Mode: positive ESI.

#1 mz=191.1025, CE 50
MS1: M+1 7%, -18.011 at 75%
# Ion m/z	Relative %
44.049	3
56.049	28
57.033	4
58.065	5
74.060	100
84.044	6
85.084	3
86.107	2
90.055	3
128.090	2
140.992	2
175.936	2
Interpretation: [M+H]+ of C7H14N2O4; a weak lead is H-thr-ala-oh, CC(NC(=O)C(N)C(C)O)C(=O)O or something close to it. Class: Carboxylic acids and derivatives. Confidence 0.65. Retention time: 10.1 min.
Annotated peaks: 84.044: C4H6NO+ | 74.060: C3H8NO+ | 58.065: C3H8N+ | 57.033: C3H5O+ | 56.049: C3H6N+
Structure candidates for C7H14N2O4 [M+H]+, most likely first: H-thr-ala-oh, CC(NC(=O)C(N)C(C)O)C(=O)O 0.65 | something else 0.35

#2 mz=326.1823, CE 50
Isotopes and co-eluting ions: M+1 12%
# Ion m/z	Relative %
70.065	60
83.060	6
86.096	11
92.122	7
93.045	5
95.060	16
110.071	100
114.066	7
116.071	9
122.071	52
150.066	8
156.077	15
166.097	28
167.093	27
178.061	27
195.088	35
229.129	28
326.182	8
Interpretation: [M+H]+ of C14H23N5O4; a weak lead is CCC(C)C(NC(=O)C(Cc1cnc[nH]1)NC(=O)CN)C(=O)O or something close to it. Class: Polypeptides. Confidence 0.51. Retention time: 10.1 min.
Annotated peaks: 326.182: precursor | 229.129: C9H17N4O3+ (loss of C5H7NO) | 195.088: C8H11N4O2+ | 178.061: C8H8N3O2+ | 167.093: C7H11N4O+ | 166.097: C8H12N3O+ | 156.077: C6H10N3O2+ | 150.066: C7H8N3O+ | 122.071: C6H8N3+ | 116.071: C5H10NO2+ | 114.066: C4H8N3O+ | 110.071: C5H8N3+ | 95.060: C5H7N2+ | 93.045: C5H5N2+ | 86.096: C5H12N+ | 83.060: C4H7N2+ | 70.065: C4H8N+
Structure candidates for C14H23N5O4 [M+H]+, most likely first: CC(C)CC(NC(=O)C(Cc1cnc[nH]1)NC(=O)CN)C(=O)O 0.11 | CCC(C)C(NC(=O)C(Cc1cnc[nH]1)NC(=O)CN)C(=O)O 0.07 | something else 0.82

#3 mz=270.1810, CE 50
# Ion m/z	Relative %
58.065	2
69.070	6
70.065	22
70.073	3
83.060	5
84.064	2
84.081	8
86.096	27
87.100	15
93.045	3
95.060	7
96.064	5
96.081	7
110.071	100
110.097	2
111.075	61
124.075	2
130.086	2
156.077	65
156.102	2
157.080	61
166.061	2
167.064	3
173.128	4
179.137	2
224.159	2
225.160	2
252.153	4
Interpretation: Ion formula C13H24N3O3+; adduct and structure open. Class: Carboxylic acids and derivatives. A better scan would help confirm this. Confidence 0.92. The spectrum may be mixed. Retention time: 10.2 min.
Annotated peaks: 173.128: C8H17N2O2+ (loss of C5H7NO) | 156.077: C6H10N3O2+ | 110.071: C5H8N3+ | 96.081: C6H10N+ | 95.060: C5H7N2+ | 86.096: C5H12N+ | 84.081: C5H10N+ | 83.060: C4H7N2+ | 70.065: C4H8N+ | 69.070: C5H9+

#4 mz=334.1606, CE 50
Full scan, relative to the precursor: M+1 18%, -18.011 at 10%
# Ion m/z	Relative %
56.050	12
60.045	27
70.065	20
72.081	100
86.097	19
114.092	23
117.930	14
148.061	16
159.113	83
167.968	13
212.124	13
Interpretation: [M+H]+ of C13H23N3O7; a weak lead is Ser-Val-Glu, CC(C)C(NC(=O)C(N)CO)C(=O)NC(CCC(=O)O)C(=O)O or something close to it. Confidence 0.55. Retention time: 10.2 min.
Annotated peaks: 212.124: C6H18N3O5+ | 159.113: C7H15N2O2+ | 148.061: C5H10NO4+ | 114.092: C6H12NO+ | 86.097: C5H12N+ | 72.081: C4H10N+ | 70.065: C4H8N+ | 60.045: C2H6NO+ | 56.050: C3H6N+
Structure candidates for C13H23N3O7 [M+H]+, most likely first: Ser-Val-Glu, CC(C)C(NC(=O)C(N)CO)C(=O)NC(CCC(=O)O)C(=O)O 0.55 | something else 0.45

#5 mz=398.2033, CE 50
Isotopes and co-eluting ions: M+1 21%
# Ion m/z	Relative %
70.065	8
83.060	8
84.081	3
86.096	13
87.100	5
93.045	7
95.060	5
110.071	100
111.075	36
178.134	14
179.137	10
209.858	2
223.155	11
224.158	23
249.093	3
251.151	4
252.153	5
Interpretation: [M+H]+ of C17H27N5O6; a weak lead is CCC(C)C(NC(=O)C(N)Cc1cnc[nH]1)C(=O)NC(CCC(=O)O)C(=O)O or something close to it. Class: Polypeptides. Confidence 0.50. Retention time: 10.2 min.
Annotated peaks: 223.155: C11H19N4O+ | 178.134: C10H16N3+ | 110.071: C5H8N3+ | 95.060: C5H7N2+ | 93.045: C5H5N2+ | 86.096: C5H12N+ | 83.060: C4H7N2+ | 70.065: C4H8N+

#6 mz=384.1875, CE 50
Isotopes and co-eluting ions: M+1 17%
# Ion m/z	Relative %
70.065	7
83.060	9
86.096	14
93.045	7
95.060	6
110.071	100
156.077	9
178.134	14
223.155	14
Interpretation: [M+H]+ of C16H25N5O6; a weak lead is CC(C)CC(NC(=O)C(N)Cc1cnc[nH]1)C(=O)NC(CC(=O)O)C(=O)O or something close to it. Class: Polypeptides. Confidence 0.52. Retention time: 10.2 min.
Annotated peaks: 223.155: C11H19N4O+ | 178.134: C10H16N3+ | 156.077: C6H10N3O2+ | 110.071: C5H8N3+ | 95.060: C5H7N2+ | 93.045: C5H5N2+ | 86.096: C5H12N+ | 83.060: C4H7N2+ | 70.065: C4H8N+
Structure candidates for C16H25N5O6 [M+H]+, most likely first: CC(C)CC(NC(=O)C(N)Cc1cnc[nH]1)C(=O)NC(CC(=O)O)C(=O)O 0.11 | CCC(C)C(NC(=O)C(N)Cc1cnc[nH]1)C(=O)NC(CC(=O)O)C(=O)O 0.06 | something else 0.83

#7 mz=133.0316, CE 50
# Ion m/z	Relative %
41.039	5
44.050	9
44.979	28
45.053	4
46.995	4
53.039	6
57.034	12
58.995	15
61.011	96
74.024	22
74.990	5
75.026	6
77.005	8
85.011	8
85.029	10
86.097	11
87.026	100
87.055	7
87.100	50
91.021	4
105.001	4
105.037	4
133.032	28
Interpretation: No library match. Formula: undetermined. Neutral losses: CH2O2 to 87.026. Low-mass fragments fit 87.055 C3H7N2O+, 85.029 C4H5O2+, 57.034 C3H5O+, 53.039 C4H5+. The spectrum may be mixed. Retention time: 10.2 min.

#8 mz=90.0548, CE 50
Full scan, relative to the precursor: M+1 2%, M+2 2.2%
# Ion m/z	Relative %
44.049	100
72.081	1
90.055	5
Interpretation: Tentatively Alanine, CC(N)C(=O)O (C3H7NO2, [M+H]+). Class: Carboxylic acids and derivatives. Confidence 0.51. Retention time: 10.2 min.
Annotated peaks: 90.055: precursor | 44.049: C2H6N+ (loss of CH2O2)
Structure candidates for C3H7NO2 [M+H]+, most likely first: Alanine, CC(N)C(=O)O 0.51 | Sarcosine, CNCC(=O)O 0.13 | something else 0.36

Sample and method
Species: Escherichia coli
Mass spectrometer: Thermo Orbitrap Exploris 240
Time: 2 h
Dose: 4x MIC
Strain: clinical isolate
Material: culture supernatant
Title: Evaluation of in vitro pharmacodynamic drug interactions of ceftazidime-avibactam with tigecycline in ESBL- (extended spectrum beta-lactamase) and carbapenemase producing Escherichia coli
